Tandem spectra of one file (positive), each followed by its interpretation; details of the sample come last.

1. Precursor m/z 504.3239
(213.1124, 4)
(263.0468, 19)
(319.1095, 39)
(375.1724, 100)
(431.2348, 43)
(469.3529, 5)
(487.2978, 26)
[M+NH4]+ of C29H43O4P; best candidate, uncertain: CC(C)(C)c1cc2c(c(C(C)(C)C)c1)OP(=O)(O)Oc1c(cc(C(C)(C)C)cc1C(C)(C)C)C2. (p = 0.63). Eluted at 6.7 min.
Ranked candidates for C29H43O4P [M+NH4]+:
  CC(C)(C)c1cc2c(c(C(C)(C)C)c1)OP(=O)(O)Oc1c(cc(C(C)(C)C)cc1C(C)(C)C)C2 0.63
  not listed 0.37
Assigned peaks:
  m/z 263.0468 C13H12O4P+
  m/z 319.1095 C17H20O4P+
  m/z 375.1724 C21H28O4P+
  m/z 431.2348 C25H36O4P+
  m/z 487.2978 C29H44O4P+

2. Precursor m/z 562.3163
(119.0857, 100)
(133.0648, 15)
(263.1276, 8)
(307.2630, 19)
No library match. Formula candidates: C34H44NO6+ 0.51. If C34H44NO6+: assigned ions: 307.2630 C20H35O2+, 263.1276 C15H19O4+, 133.0648 C9H9O+, 119.0857 C9H11+. Eluted at 6.5 min.

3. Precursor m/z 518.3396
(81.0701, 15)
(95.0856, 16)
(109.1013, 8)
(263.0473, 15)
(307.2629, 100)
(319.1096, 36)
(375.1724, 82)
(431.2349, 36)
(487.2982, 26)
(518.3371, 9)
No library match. Formula candidates: C30H49NO4P+ 0.20. Precursor loses CH5N to 487.2982. Fragments with one fitting formula: 109.1013 C8H13+, 95.0856 C7H11+, 81.0701 C6H9+. Eluted at 6.5 min.

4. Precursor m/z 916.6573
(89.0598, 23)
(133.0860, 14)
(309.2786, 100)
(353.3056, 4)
Likely CCCCCCCCC=CCCCCCCCC(=O)OCCOCCOCCOCCOCCOCCOCCOCCOCCOCCOCCOCCOCCOCCO or a close isomer (C46H90O16, [M+NH4]+). (p = 0.75). Eluted at 6.6 min.
Ranked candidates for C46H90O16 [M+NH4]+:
  CCCCCCCCC=CCCCCCCCC(=O)OCCOCCOCCOCCOCCOCCOCCOCCOCCOCCOCCOCCOCCOCCO 0.75
  not listed 0.25
Assigned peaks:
  m/z 89.0598 C4H9O2+
  m/z 133.0860 C6H13O3+
  m/z 309.2786 C20H37O2+
  m/z 353.3056 C22H41O3+

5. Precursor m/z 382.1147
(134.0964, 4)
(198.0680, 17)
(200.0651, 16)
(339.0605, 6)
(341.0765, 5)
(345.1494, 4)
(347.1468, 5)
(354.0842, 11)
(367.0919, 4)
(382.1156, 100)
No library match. No formula scored well. Precursor loses C2H4 to 354.0842. Fragments with one fitting formula: 134.0964 C9H12N+. Eluted at 6.5 min.

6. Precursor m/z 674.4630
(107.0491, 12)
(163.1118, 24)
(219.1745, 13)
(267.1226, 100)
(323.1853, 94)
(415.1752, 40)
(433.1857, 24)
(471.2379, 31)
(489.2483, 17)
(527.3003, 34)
Likely CC(C)(C)c1cc(CCC(=O)OCC(CO)(CO)COC(=O)CCc2cc(C(C)(C)C)c(O)c(C(C)(C)C)c2)cc(C(C)(C)C)c1O (C39H60O8, [M+NH4]+). Likely class: Benzene and substituted derivatives. (p = 0.77). Eluted at 6.4 min.
Ranked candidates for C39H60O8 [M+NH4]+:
  CC(C)(C)c1cc(CCC(=O)OCC(CO)(CO)COC(=O)CCc2cc(C(C)(C)C)c(O)c(C(C)(C)C)c2)cc(C(C)(C)C)c1O 0.77
  not listed 0.23
Assigned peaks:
  m/z 107.0491 C7H7O+ hydroxybenzyl
  m/z 163.1118 C11H15O+
  m/z 219.1745 C15H23O+
  m/z 267.1226 C14H19O5+
  m/z 323.1853 C18H27O5+
  m/z 433.1857 C23H29O8+
  m/z 489.2483 C27H37O8+

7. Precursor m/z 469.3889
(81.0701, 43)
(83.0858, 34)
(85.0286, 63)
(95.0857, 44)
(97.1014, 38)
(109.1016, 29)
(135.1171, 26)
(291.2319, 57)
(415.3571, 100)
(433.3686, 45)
Best ion formula, uncertain: C28H53O5+. A better scan would help confirm this. (p = 0.72). Eluted at 6.7 min.
Assigned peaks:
  m/z 81.0701 C6H9+
  m/z 83.0858 C6H11+
  m/z 85.0286 C4H5O2+
  m/z 95.0857 C7H11+
  m/z 97.1014 C7H13+
  m/z 109.1016 C8H13+
  m/z 135.1171 C10H15+
  m/z 415.3571 C28H47O2+
  m/z 433.3686 C28H49O3+

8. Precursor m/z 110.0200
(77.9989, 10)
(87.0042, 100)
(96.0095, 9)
Likely magnesium adduct ion: MgC2H4N3O+. A better scan would help confirm this. (p = 0.90). Eluted at 6.4 min.

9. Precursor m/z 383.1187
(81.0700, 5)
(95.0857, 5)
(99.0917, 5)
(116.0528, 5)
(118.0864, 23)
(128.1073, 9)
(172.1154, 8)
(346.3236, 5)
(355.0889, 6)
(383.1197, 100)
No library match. No formula scored well. Precursor loses C2H4 to 355.0889. Fragments with one fitting formula: 118.0864 C5H12NO2+, 99.0917 C5H11N2+, 95.0857 C7H11+, 81.0700 C6H9+. Eluted at 6.5 min.

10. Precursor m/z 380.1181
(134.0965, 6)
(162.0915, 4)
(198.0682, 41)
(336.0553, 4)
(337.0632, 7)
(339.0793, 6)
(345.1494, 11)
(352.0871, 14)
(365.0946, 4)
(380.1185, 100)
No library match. Formula candidates: C20H24Cl2NO2+ 0.66. If right, neutral C20H23Cl2NO2, [M+H]+. If C20H24Cl2NO2+: assigned ions: 352.0871 C18H20Cl2NO2+, 336.0553 C17H16Cl2NO2+, 198.0682 C10H13ClNO+, 162.0915 C10H12NO+, 134.0965 C9H12N+. Precursor loses C2H4 to 352.0871. Eluted at 6.5 min.

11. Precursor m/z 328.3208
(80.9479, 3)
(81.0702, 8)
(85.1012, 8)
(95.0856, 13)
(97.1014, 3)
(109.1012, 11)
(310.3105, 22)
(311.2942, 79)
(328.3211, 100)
Likely NAE 18:0, CCCCCCCCCCCCCCCCCC(=O)NCCO or a close isomer (C20H41NO2, [M+H]+). (p = 0.82). Eluted at 6.5 min.
Ranked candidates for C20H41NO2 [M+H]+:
  NAE 18:0, CCCCCCCCCCCCCCCCCC(=O)NCCO 0.82
  not listed 0.18
Assigned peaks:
  m/z 81.0702 C6H9+
  m/z 85.1012 C6H13+
  m/z 95.0856 C7H11+
  m/z 97.1014 C7H13+
  m/z 109.1012 C8H13+
  m/z 310.3105 C20H40NO+
  m/z 311.2942 C20H39O2+
  m/z 328.3211 precursor

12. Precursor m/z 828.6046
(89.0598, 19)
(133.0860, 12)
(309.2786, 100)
[M+NH4]+ of C42H82O14; a weak lead is CCCCCCCCC=CCCCCCCCC(=O)OCCOCCOCCOCCOCCOCCOCCOCCOCCOCCOCCOCCO or something close to it. (p = 0.68). Eluted at 6.6 min.
Ranked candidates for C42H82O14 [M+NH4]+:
  CCCCCCCCC=CCCCCCCCC(=O)OCCOCCOCCOCCOCCOCCOCCOCCOCCOCCOCCOCCO 0.68
  not listed 0.32
Assigned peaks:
  m/z 89.0598 C4H9O2+
  m/z 133.0860 C6H13O3+
  m/z 309.2786 C20H37O2+

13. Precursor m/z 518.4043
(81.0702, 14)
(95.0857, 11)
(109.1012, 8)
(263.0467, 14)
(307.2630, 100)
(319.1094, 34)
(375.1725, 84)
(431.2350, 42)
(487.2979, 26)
Best ion formula, uncertain: C28H56NO7+. Much of the strong signal is not assigned to this ion. Eluted at 6.4 min.

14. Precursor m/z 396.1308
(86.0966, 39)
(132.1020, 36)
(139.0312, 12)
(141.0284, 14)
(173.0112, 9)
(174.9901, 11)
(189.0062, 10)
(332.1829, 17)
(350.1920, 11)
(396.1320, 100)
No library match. No formula scored well. Fragments with one fitting formula: 86.0966 C5H12N+. Eluted at 6.7 min.

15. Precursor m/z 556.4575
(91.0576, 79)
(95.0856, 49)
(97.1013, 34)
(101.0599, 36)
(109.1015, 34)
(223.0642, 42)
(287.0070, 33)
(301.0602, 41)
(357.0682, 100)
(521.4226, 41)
C32H62NO6+; most likely C32H58O6 as [M+NH4]+. No structure assigned. (p = 0.94). Eluted at 6.7 min.
Assigned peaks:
  m/z 95.0856 C7H11+
  m/z 97.1013 C7H13+
  m/z 101.0599 C5H9O2+
  m/z 109.1015 C8H13+
  m/z 521.4226 C32H57O5+

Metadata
Organism or sample type: Homo sapiens
Acquired on: Q Exactive
Study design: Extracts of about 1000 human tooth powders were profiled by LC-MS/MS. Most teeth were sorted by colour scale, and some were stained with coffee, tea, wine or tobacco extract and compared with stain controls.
Clinical group: no disease reported
Material: tooth powder
Method: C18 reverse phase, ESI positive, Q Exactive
Extract: methanol-water (1:1)
Data set: phase2 1000 teeth
Accession: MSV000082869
